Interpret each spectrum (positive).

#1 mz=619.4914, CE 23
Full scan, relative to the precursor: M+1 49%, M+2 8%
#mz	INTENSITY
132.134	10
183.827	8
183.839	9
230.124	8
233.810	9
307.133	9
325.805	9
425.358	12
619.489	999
Ion formula C36H68NaO6+; adduct and structure open. Another ion of the same compound would help confirm this. RT 528 s.

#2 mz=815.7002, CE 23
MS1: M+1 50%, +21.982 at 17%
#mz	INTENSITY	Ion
184.073	999	C5H15NO4P+
797.689	11
815.703	30	C47H96N2O6P+ (precursor)
Likely formula C47H95N2O6P ([M+H]+, ion C47H96N2O6P+). Likely class: Sphingolipids. Estimated probability 0.87. RT 532 s.

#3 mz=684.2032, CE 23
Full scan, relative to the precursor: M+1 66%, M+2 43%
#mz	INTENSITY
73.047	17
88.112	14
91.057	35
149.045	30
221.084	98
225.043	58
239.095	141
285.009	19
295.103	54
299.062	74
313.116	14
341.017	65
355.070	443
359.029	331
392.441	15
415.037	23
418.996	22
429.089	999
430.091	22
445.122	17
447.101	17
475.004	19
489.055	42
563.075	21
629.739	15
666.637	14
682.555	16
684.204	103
Reads as siloxane background ion. Estimated probability 0.95. RT 532 s.

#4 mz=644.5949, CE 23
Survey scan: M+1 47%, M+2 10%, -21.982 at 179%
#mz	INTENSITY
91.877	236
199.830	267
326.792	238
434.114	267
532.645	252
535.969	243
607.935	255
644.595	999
Ion formula C40H79NNaO3+; adduct and structure open. Another ion of the same compound would help confirm this. Much of the strong signal is not assigned to this ion. RT 532 s.

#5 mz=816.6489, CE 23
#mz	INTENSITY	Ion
184.073	999	C5H15NO4P+
185.077	101
798.693	13
Likely formula C46H90NO8P ([M+H]+, ion C46H91NO8P+). This scan alone may not settle the call. Estimated probability 0.83. RT 528 s.

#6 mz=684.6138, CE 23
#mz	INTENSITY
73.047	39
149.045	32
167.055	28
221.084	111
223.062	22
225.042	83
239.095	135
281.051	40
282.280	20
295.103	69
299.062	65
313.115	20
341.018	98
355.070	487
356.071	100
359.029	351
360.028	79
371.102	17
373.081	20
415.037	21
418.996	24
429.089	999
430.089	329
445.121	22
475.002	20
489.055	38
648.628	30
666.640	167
Reads as siloxane background ion. Estimated probability 0.95. The spectrum may be mixed. RT 529 s.

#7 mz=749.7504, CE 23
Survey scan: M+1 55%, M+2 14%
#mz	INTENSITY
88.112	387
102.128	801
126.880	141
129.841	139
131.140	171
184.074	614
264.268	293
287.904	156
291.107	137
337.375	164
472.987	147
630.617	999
No confident formula. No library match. RT 535 s.

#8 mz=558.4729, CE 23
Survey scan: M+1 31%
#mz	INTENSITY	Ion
64.978	123
73.086	123
74.018	117
76.906	113
89.060	195
106.977	101
133.086	181
167.928	115
177.112	134
190.216	107
346.365	123
369.300	543	C22H41O4+
397.331	999	C24H45O4+
432.754	120
542.639	108
546.535	114
Likely formula C32H60O6 ([M+NH4]+, ion C32H64NO6+). This scan alone may not settle the call. Estimated probability 0.93. RT 533 s.
Ranked candidates for C32H60O6 [M+NH4]+: 0.07 2,2-bis(octanoyloxymethyl)butyl decanoate, CCCCCCCCCC(=O)OCC(CC)(COC(=O)CCCCCCC)COC(=O)CCCCCCC | 0.93 something else

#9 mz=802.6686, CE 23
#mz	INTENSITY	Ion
86.096	14
184.073	765	C5H15NO4P+
185.077	22
661.612	999	C43H81O4+
662.616	48
802.668	171	C46H93NO7P+ (precursor)
Probably PC O-38:1, C46H92NO7P, as [M+H]+. Estimated probability 0.79. The spectrum may be mixed. RT 529 s.

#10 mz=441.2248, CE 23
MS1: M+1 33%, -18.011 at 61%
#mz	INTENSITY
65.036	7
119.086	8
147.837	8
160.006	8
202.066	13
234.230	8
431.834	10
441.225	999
Tentative composition C24H34NaO6+. Another ion of the same compound would help confirm this. RT 527 s.

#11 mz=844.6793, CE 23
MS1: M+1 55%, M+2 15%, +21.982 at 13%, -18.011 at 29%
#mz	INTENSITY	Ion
184.073	999	C5H15NO4P+
185.077	24
659.596	50	C43H79O4+
844.678	249	C48H95NO8P+ (precursor)
Likely formula C48H94NO8P ([M+H]+, ion C48H95NO8P+). Estimated probability 0.88. RT 533 s.

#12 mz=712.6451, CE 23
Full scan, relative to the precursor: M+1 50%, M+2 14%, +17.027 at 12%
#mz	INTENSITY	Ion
88.112	999
126.094	47
189.008	47
357.373	48	C23H49O2+
367.861	44
553.062	47
644.594	167
694.669	60
712.640	277	C43H86NO6+ (precursor)
Tentative composition C43H86NO6+. Estimated probability 0.61. RT 533 s.

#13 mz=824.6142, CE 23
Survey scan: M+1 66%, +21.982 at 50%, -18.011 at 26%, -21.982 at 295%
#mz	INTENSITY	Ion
99.866	34
102.128	48	C6H16N+
120.966	79
164.008	465	C2H8NNaO4P+
184.073	461
295.825	30
628.413	35
660.357	30
661.613	147	C43H81O4+
683.595	286	C43H80NaO4+
684.598	49
756.545	43
765.579	226	C45H82O7P+
781.572	423	C43H83NaO8P+
815.242	32
824.610	999	C45H88NNaO8P+ (precursor)
Tentative composition C45H88NNaO8P+. Likely class: Glycerophospholipids. Estimated probability 0.83. RT 530 s.

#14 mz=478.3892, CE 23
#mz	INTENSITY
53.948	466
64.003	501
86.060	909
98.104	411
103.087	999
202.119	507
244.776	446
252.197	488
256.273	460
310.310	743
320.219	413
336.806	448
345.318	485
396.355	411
Tentative composition C29H52NO4+. The spectrum may be mixed. RT 526 s.

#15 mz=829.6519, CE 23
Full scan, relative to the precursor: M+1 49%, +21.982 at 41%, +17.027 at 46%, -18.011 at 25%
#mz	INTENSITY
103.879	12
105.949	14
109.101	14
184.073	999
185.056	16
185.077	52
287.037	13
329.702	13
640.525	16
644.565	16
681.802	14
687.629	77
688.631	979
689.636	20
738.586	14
Ion formula C47H91NO8P+; adduct and structure open. The selected precursor is its M+1 isotope peak. Estimated probability 0.97. RT 533 s.

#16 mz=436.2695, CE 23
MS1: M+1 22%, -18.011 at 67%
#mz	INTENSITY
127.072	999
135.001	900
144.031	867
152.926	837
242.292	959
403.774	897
Tentative composition C24H38NO6+. This scan alone may not settle the call. Much of the strong signal is not assigned to this ion. RT 527 s.

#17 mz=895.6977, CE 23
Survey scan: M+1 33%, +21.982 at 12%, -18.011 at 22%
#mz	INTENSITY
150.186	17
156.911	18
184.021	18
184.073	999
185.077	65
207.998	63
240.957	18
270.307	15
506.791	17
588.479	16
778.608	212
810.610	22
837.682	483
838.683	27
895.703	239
Probably PC 44:4, C52H96NO8P, as [M+H]+. The selected precursor is its M+1 isotope peak. Estimated probability 0.77. RT 529 s.

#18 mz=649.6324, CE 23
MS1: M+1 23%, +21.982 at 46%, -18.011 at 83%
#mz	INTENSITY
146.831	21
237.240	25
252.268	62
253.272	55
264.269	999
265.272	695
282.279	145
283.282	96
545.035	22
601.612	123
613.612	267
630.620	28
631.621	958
Ion formula C42H82NO3+; adduct and structure open. The selected precursor is its M+1 isotope peak. RT 534 s.

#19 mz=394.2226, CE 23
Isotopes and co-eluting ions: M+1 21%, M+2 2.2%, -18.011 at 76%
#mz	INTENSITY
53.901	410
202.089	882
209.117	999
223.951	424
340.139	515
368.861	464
Tentative composition C21H32NO6+. Another ion of the same compound would help confirm this. RT 532 s.

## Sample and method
Organism or sample type: Homo sapiens
MS platform: Thermo Orbitrap Exploris 240
Run details: material: cultured fibroblast cells; time: 48 hours post infection; strain: HFF-hTERT fibroblasts; treatment: HCMV infection (TB40/E-GFP)
Study: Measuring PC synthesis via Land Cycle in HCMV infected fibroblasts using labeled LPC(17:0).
